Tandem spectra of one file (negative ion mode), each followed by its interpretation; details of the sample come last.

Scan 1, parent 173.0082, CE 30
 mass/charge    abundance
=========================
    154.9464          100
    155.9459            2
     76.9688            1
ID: Best ion formula, uncertain: C6H5O6-. This ion alone may not settle the call. Much of the strong signal is not assigned to this ion. The spectrum may be mixed. Retention 694 s.

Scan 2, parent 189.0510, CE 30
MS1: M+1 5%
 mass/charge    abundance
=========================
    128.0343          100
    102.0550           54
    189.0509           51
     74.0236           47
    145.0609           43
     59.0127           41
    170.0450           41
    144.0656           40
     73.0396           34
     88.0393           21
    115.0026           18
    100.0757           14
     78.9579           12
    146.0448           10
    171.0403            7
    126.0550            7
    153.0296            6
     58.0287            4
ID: Tentatively Glycyl-dl-aspartic acid, NCC(=O)NC(CC(=O)O)C(=O)O or a related isomer (C6H10N2O5, [M-H]-). Likely class: Carboxylic acids and derivatives. Confidence 0.57. Retention 703 s.
Possible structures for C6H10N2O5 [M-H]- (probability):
  Glycyl-dl-aspartic acid, NCC(=O)NC(CC(=O)O)C(=O)O 0.57
  4-amino-2-[(2-hydroxyacetyl)amino]-4-oxobutanoic acid, NC(=O)CC(NC(=O)CO)C(=O)O 0.04
  2-amino-4-(2-aminoacetyl)oxy-4-oxobutanoic acid, NCC(=O)OC(=O)CC(N)C(=O)O 0.04
  not listed 0.35
Annotated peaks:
  189.0509: C6H9N2O5- (precursor)
  171.0403: C6H7N2O4- (loss of H2O)
  153.0296: C6H5N2O3- (loss of 2 H2O)
  146.0448: C5H8NO4- (loss of HNCO)
  145.0609: C5H9N2O3- (loss of CO2)
  128.0343: C5H6NO3- (loss of CH3NO2)
  115.0026: C4H3O4- (loss of C2H6N2O)
  102.0550: C4H8NO2- (loss of C2HNO3)
  88.0393: C3H6NO2-
  74.0236: C2H4NO2-
  73.0396: C2H5N2O-
  59.0127: C2H3O2-
  58.0287: C2H4NO-

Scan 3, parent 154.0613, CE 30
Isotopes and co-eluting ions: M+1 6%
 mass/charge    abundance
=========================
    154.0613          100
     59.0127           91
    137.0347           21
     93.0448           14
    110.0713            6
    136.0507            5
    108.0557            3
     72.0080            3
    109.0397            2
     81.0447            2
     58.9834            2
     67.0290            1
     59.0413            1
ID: Tentatively histidine, NC(Cc1c[nH]cn1)C(=O)O (C6H9N3O2, [M-H]-). Likely class: Carboxylic acids and derivatives. Confidence 0.69. Retention 714 s.
Possible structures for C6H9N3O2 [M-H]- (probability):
  histidine, NC(Cc1c[nH]cn1)C(=O)O 0.69
  not listed 0.31
Annotated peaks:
  154.0613: C6H8N3O2- (precursor)
  137.0347: C6H5N2O2- (loss of NH3)
  136.0507: C6H6N3O- (loss of H2O)
  110.0713: C5H8N3- (loss of CO2)
  93.0448: C5H5N2- (loss of CH3NO2)
  59.0127: C2H3O2- (loss of C4H5N3)

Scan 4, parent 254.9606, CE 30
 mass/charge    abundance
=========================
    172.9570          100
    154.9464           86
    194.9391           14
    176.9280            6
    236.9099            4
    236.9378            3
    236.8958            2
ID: Reads as inorganic or metal-containing ion. Confidence 0.80. The spectrum may be mixed. Retention 763 s.

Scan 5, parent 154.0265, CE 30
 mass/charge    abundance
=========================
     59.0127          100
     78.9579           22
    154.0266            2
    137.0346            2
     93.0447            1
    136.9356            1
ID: Candidate ion formulas, none certain: C3H9NO4P- 0.41. Retention 784 s.

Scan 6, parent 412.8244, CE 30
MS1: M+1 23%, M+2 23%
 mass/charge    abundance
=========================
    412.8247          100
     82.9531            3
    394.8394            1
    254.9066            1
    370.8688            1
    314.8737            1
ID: Reads as inorganic or metal-containing ion. A better scan would help confirm this. Confidence 0.78. Retention 803 s.

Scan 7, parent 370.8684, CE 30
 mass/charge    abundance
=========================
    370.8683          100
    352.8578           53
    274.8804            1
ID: Reads as inorganic or metal-containing ion. Confidence 0.80. Retention 808 s.

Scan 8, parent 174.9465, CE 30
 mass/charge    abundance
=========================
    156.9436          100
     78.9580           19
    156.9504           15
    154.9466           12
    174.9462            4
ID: Reads as inorganic or metal-containing ion. Confidence 0.80. The spectrum may be mixed. Retention 827 s.

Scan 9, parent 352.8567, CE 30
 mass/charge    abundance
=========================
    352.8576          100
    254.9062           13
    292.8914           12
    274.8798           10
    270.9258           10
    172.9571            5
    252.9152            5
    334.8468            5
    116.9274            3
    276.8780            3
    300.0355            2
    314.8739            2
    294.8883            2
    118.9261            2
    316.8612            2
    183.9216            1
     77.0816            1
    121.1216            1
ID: Reads as inorganic or metal-containing ion. Confidence 0.80. Retention 995 s.

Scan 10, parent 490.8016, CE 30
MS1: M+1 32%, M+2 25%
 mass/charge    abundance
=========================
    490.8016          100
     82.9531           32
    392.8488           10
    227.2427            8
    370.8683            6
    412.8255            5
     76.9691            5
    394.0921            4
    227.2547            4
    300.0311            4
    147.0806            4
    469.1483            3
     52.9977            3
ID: Reads as inorganic or metal-containing ion. A better scan would help confirm this. Confidence 0.78. Retention 1081 s.

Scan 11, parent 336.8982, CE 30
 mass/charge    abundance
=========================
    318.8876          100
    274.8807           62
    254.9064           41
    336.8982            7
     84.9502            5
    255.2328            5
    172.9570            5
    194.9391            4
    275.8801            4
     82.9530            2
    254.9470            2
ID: Reads as inorganic or metal-containing ion. Confidence 0.80. Retention 1124 s.

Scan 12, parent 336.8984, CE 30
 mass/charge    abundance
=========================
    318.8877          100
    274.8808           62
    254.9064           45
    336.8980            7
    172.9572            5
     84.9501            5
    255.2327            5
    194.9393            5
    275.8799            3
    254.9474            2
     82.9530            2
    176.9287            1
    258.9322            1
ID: Reads as inorganic or metal-containing ion. Confidence 0.80. Retention 1192 s.

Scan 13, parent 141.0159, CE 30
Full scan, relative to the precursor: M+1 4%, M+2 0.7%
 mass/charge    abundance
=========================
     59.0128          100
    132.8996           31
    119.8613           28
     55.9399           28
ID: Reads as inorganic or metal-containing ion. Confidence 0.65. Retention 1231 s.

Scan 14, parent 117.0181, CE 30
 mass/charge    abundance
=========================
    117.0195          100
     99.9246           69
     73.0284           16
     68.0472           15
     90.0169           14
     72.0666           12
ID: No confident match or formula. The spectrum may be mixed. Retention 1309 s.

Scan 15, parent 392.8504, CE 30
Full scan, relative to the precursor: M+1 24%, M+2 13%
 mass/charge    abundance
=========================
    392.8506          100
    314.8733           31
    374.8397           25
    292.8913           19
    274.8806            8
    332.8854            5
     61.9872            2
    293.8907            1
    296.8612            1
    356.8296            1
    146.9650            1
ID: Reads as inorganic or metal-containing ion. Confidence 0.80. Retention 1354 s.

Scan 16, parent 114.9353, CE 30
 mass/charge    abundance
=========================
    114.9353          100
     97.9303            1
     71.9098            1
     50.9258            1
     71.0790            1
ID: Reads as inorganic or metal-containing ion. Confidence 0.65. Retention 1377 s.

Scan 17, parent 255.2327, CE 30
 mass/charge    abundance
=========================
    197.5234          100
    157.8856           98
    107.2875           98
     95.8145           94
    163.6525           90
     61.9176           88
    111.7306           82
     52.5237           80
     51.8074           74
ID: Ion formula C16H31O2-; adduct and structure open. A better scan would help confirm this. Much of the strong signal is not assigned to this ion. Retention 1382 s.

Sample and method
Organism or sample type: Mus musculus
MS platform: Thermo Q Exactive HF-X Orbitrap
Sample: extract: acetonitrile/methanol/water 4/4/2; treatment: fasting 18 h; material: Liver; genotype: hepatic Pptc7 knockout; method: HILIC negative mode; chromatography: HILIC; Merck ZIC-HILIC (2.1x100 mm, 3.5 μm)
Project: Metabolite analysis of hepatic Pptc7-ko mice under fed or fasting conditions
